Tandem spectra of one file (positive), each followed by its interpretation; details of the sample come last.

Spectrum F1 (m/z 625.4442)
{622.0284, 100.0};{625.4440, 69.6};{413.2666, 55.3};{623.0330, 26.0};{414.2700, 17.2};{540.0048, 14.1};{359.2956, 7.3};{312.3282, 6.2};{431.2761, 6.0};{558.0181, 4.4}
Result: Tentative composition C37H62NaO6+. This ion alone may not settle the call. Observed at 310 s.

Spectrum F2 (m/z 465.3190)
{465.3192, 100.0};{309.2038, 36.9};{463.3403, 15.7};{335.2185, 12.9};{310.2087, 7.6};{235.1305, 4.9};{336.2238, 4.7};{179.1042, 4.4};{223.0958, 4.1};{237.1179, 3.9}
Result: Tentative composition C25H46NaO6+. A better scan would help confirm this. Estimated probability 0.70. Observed at 310 s.
Annotated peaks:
179.1042: C9H16NaO2+
223.0958: C12H15O4+
235.1305: C12H20NaO3+
309.2038: C16H30NaO4+
335.2185: C18H32NaO4+
465.3192: C25H46NaO6+ precursor

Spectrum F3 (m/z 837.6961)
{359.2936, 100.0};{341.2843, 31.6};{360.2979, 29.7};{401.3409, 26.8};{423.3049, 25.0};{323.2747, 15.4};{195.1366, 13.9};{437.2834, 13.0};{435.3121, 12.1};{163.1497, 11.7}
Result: Tentative composition C54H93O6+. Estimated probability 0.51. Observed at 311 s.
Possible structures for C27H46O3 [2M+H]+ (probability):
CC(C)OC(=O)CCC(C)C1CCC2C3CCC4CC(O)CCC4(C)C3CCC12C, p=0.30
none of these, p=0.70
Annotated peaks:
341.2843: C24H37O+
359.2936: C24H39O2+
401.3409: C27H45O2+
423.3049: C32H39+
437.2834: C32H37O+

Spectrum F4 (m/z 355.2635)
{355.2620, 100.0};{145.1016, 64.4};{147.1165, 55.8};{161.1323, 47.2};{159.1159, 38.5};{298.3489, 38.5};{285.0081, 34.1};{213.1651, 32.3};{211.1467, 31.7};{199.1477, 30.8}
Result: Ion formula C24H35O2+; adduct and structure open. Observed at 311 s.

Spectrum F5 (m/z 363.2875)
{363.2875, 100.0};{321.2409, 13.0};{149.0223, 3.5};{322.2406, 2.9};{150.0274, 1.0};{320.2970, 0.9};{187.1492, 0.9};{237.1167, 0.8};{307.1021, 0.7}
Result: Tentative composition C21H40NaO3+. A better scan would help confirm this. Observed at 312 s.

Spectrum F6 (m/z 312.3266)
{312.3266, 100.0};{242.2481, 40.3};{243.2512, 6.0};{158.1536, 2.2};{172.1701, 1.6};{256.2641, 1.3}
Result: Tentatively amylamine-C15:0, CCCCCCCCCCCCCCC(=O)NCCCCC or a related isomer (C20H41NO, [M+H]+). Class: Fatty Acyls. Estimated probability 0.53. Observed at 313 s.
Possible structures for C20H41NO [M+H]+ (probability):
amylamine-C15:0, CCCCCCCCCCCCCCC(=O)NCCCCC, p=0.53
CCCCCCCCCCCCCCC(=O)NCCC(C)C (in silico), p=0.05
none of these, p=0.42
Annotated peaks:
158.1536: C9H20NO+
172.1701: C10H22NO+
242.2481: C15H32NO+ (C5H10 lost)
312.3266: C20H42NO+ precursor

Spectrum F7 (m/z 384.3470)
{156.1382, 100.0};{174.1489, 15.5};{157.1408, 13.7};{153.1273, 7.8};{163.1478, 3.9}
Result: Ion formula C23H46NO3+; adduct and structure open. Class: Fatty Acyls. A better scan would help confirm this. Estimated probability 0.94. Observed at 319 s.
Annotated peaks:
153.1273: C10H17O+
156.1382: C9H18NO+
174.1489: C9H20NO2+

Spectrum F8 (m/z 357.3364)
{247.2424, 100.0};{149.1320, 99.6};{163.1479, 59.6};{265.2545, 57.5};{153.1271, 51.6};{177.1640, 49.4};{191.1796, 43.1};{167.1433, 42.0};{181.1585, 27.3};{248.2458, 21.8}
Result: C22H45O3+; most likely C22H44O3 as [M+H]+. No structure assigned. Class: Fatty Acyls. Estimated probability 0.99. Observed at 322 s.
Annotated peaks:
149.1320: C11H17+
153.1271: C10H17O+
163.1479: C12H19+
167.1433: C11H19O+
177.1640: C13H21+
181.1585: C12H21O+
191.1796: C14H23+

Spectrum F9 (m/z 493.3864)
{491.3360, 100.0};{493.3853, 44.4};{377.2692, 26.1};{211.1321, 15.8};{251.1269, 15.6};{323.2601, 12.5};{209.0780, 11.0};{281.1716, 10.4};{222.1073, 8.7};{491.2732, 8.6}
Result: Tentative composition C28H54NaO5+. This ion alone may not settle the call. Observed at 326 s.

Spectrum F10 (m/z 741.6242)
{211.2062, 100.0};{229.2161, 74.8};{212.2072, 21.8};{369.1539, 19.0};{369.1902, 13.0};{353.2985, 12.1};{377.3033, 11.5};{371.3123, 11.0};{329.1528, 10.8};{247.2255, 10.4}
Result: Tentative composition C44H85O8+. Estimated probability 0.52. Observed at 331 s.
Annotated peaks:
211.2062: C14H27O+
229.2161: C14H29O2+

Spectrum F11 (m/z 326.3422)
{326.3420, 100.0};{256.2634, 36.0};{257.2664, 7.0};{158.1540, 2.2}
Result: C21H44NO+; most likely C21H43NO as [M+H]+. No structure assigned. Class: Fatty Acyls. Estimated probability 0.99. Observed at 332 s.
Possible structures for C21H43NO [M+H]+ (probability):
amylamine-C16:0, CCCCCCCCCCCCCCCC(=O)NCCCCC, p=0.16
N-(3-methylbutyl)hexadecanamide, CCCCCCCCCCCCCCCC(=O)NCCC(C)C, p=0.10
CCCCCCCCCCCCCCCC(=O)NCC(C)CC (in silico), p=0.06
none of these, p=0.68
Annotated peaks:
158.1540: C9H20NO+
256.2634: C16H34NO+ (C5H10 lost)
326.3420: C21H44NO+ precursor

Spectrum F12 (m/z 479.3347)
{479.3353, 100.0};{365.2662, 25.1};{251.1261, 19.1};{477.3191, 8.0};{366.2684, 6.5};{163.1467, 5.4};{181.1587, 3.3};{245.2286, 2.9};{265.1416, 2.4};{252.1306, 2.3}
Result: C26H48NaO6+; most likely C26H48O6 as [M+Na]+. No structure assigned. Estimated probability 0.88. Observed at 338 s.
Annotated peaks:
181.1587: C12H21O+
251.1261: C12H20NaO4+
265.1416: C13H22NaO4+
365.2662: C20H38NaO4+
479.3353: C26H48NaO6+ precursor

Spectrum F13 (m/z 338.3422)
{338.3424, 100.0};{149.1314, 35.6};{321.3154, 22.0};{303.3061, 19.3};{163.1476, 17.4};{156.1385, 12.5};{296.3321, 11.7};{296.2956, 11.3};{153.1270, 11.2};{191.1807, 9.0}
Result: Ion formula C22H44NO+; adduct and structure open. Estimated probability 1.00. Observed at 345 s.
Annotated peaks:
153.1270: C10H17O+
156.1385: C9H18NO+
163.1476: C12H19+
296.2956: C19H38NO+ (C3H6 lost)
321.3154: C22H41O+ (NH3 lost)
338.3424: C22H44NO+ precursor

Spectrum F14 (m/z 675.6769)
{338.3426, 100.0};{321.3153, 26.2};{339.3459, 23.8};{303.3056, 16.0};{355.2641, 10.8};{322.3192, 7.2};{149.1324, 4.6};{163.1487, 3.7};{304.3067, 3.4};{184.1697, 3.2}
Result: Ion formula C44H87N2O2+; adduct and structure open. Observed at 347 s.

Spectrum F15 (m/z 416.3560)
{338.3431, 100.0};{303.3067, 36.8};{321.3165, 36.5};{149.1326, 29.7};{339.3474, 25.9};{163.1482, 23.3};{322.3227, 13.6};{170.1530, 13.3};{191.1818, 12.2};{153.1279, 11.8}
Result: Low-mass fragments fit 163.1482 C12H19+, 149.1326 C11H17+. Observed at 348 s.

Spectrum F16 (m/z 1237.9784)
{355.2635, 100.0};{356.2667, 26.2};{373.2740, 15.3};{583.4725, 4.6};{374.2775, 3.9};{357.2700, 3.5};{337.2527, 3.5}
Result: C76H133O12+; most likely C38H66O6 as [2M+H]+. No structure assigned. This ion alone may not settle the call. Estimated probability 0.72. Observed at 350 s.
Annotated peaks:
355.2635: C24H35O2+
373.2740: C24H37O3+

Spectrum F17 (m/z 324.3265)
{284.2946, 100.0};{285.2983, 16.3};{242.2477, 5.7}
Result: Tentative composition C21H42NO+. Estimated probability 0.71. Observed at 352 s.
Annotated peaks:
242.2477: C15H32NO+ (C6H10 lost)
284.2946: C18H38NO+ (C3H4 lost)

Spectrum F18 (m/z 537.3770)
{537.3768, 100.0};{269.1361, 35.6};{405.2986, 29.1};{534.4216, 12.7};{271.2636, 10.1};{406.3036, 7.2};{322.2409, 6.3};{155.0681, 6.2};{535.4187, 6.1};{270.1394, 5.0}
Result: C29H54NaO7+; most likely C29H54O7 as [M+Na]+. No structure assigned. Observed at 353 s.

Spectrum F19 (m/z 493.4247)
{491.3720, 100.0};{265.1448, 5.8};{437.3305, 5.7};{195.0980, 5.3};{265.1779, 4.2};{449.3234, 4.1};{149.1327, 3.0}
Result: Tentative composition C31H57O4+. A better scan would help confirm this. Some main peaks are unassigned, so the spectrum may be mixed. Observed at 357 s.

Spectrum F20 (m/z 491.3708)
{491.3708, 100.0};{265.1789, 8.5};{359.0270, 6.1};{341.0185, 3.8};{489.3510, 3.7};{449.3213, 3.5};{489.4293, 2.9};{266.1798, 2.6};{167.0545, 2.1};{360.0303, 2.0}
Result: Tentative composition C28H52NaO5+. This ion alone may not settle the call. Observed at 359 s.

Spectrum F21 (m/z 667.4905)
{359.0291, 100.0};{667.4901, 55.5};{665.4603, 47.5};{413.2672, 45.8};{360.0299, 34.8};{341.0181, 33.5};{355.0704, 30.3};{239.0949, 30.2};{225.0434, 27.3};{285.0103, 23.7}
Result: Likely siloxane background ion. Estimated probability 0.95. Observed at 360 s.

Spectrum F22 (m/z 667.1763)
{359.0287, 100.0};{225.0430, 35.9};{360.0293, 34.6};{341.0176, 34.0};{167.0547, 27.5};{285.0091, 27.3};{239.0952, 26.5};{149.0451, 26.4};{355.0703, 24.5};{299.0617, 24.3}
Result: Likely siloxane background ion. Estimated probability 0.95. Observed at 362 s.

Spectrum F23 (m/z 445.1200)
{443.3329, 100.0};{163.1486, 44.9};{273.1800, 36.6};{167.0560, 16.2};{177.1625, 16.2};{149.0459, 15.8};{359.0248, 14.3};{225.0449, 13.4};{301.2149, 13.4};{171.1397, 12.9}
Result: Likely siloxane background ion. A better scan would help confirm this. Estimated probability 0.90. Observed at 363 s.

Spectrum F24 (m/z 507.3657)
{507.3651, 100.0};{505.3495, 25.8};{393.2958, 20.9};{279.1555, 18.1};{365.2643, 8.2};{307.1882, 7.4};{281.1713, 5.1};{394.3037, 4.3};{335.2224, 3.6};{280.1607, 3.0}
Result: Ion formula C28H52NaO6+; adduct and structure open. A better scan would help confirm this. Observed at 365 s.

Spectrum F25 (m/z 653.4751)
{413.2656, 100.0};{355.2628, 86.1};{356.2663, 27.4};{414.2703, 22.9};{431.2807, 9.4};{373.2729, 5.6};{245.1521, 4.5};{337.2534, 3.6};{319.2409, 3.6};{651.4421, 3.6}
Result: Tentatively CCCCC=CCCCCCCCCC(=O)OC1CCC2(C)C(C1)CC(O)C1C2CC(O)C2(C)C(C(C)CCC(=O)O)CCC12 or a related isomer (C39H66O6, [M+Na]+). Class: Steroids and steroid derivatives. This ion alone may not settle the call. Estimated probability 0.67. Observed at 366 s.
Annotated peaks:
355.2628: C24H35O2+
373.2729: C24H37O3+
413.2656: C24H38NaO4+

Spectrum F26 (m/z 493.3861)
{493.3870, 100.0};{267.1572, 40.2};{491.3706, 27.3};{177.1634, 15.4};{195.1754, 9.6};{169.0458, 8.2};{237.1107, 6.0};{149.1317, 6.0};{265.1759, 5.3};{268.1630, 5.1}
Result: Tentative composition C28H54NaO5+. This ion alone may not settle the call. Observed at 369 s.

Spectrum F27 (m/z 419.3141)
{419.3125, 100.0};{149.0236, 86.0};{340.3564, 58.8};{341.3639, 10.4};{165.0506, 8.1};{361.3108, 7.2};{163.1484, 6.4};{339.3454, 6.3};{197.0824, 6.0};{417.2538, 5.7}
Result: Tentative composition C24H44NaO4+. A better scan would help confirm this. Observed at 369 s.

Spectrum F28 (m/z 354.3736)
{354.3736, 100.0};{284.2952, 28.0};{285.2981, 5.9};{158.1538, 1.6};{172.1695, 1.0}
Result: C23H48NO+; most likely C23H47NO as [M+H]+. No structure assigned. Class: Fatty Acyls. Estimated probability 1.00. Observed at 370 s.
Possible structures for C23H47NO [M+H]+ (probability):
amylamine-C18:0, CCCCCCCCCCCCCCCCCC(=O)NCCCCC, p=0.30
N-(3-methylbutyl)octadecanamide, CCCCCCCCCCCCCCCCCC(=O)NCCC(C)C, p=0.14
CCCCCNC(=O)CCCCCCCCCCCCCCC(C)C (in silico), p=0.05
CCCCCCCCCCCCCCCCCC(=O)NCC(C)CC (in silico), p=0.04
none of these, p=0.47
Annotated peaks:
158.1538: C9H20NO+
284.2952: C18H38NO+ (C5H10 lost)
354.3736: C23H48NO+ precursor

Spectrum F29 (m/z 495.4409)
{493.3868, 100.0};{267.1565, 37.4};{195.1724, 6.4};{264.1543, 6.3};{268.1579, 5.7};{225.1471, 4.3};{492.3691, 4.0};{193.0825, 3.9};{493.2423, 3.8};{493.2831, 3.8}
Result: Tentative composition C31H59O4+. A better scan would help confirm this. Observed at 371 s.

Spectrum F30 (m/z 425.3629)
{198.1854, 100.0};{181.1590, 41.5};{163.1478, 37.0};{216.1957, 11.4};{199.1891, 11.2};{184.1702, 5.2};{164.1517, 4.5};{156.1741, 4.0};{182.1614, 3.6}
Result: C26H49O4+; most likely C26H48O4 as [M+H]+. No structure assigned. Some main peaks are unassigned, so the spectrum may be mixed. Observed at 372 s.

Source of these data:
Acquired on: maXis
Preparation in this study: Chemically synthesized acyl ester mixtures; LC-MS/MS on Bruker maXis HD Q-ToF, Kinetex polar C18 column, water/acetonitrile with 0.1% formic acid gradient, positive mode.
Method: LC-MS/MS, maXis Q-ToF, positive mode
Material: synthetic acyl ester mixture with fatty acid C14:0
Run type: standard
Title: Synthetic mixtures of acyl esters
